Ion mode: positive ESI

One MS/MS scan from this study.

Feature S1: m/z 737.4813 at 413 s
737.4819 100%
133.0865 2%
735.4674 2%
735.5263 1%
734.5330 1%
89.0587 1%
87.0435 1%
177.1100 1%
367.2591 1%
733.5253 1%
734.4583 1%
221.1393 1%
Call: Ion formula probably C36H74KO12+. This ion alone may not settle the call.
